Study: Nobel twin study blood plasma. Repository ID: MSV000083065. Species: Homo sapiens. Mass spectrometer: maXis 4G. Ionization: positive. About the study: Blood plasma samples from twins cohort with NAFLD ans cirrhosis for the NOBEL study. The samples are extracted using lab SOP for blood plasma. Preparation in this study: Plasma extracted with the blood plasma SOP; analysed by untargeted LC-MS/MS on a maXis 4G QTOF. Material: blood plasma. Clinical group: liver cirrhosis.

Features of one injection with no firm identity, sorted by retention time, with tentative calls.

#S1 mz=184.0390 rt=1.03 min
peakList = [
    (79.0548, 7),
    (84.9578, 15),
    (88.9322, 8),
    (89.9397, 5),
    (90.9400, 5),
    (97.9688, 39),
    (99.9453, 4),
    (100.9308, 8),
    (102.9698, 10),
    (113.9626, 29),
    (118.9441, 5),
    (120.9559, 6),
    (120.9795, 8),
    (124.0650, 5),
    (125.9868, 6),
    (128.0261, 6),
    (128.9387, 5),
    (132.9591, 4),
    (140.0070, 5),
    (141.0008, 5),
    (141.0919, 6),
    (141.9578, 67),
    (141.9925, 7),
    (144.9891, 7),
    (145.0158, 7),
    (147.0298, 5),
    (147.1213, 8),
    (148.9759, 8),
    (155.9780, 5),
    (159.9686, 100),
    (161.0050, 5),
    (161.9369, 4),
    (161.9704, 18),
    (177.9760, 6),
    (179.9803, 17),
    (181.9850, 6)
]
Reads as inorganic or metal-containing ion.

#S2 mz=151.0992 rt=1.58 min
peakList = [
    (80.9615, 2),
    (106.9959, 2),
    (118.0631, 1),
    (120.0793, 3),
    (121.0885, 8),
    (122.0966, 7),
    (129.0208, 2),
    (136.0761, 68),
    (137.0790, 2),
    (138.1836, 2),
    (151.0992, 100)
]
Neutral losses: CH2O to 121.0885. By mass alone: 122.0966 C8H12N+. No formula scored well. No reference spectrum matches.

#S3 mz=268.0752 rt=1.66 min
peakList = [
    (88.0378, 10),
    (88.9324, 8),
    (97.9687, 10, "C3NOS+"),
    (103.9135, 5),
    (109.1021, 7),
    (111.9883, 4),
    (114.0936, 5),
    (129.9904, 5),
    (130.0507, 4, "C5H8NO3+"),
    (139.9976, 3),
    (140.9998, 6, "C6H5O2S+"),
    (148.0598, 4),
    (150.0265, 10),
    (163.9756, 3),
    (166.0155, 9),
    (172.0886, 5),
    (178.0305, 6),
    (181.0435, 100, "C8H9N2OS+ (loss of C3H5NO2)"),
    (181.0975, 3),
    (182.0534, 16),
    (183.0068, 5),
    (190.0534, 5, "C7H12NO3S+ (loss of C4H2N2)"),
    (209.0690, 8),
    (210.0111, 6),
    (210.0493, 7),
    (211.0600, 8),
    (222.0686, 5, "C10H12N3OS+ (loss of CH2O2)"),
    (223.0424, 6),
    (226.0118, 5),
    (228.0583, 3),
    (229.0477, 4),
    (244.0256, 5),
    (251.0230, 5),
    (251.2421, 5),
    (263.0805, 9),
    (268.0737, 30, "precursor")
]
Ion formula probably C11H14N3O3S+.
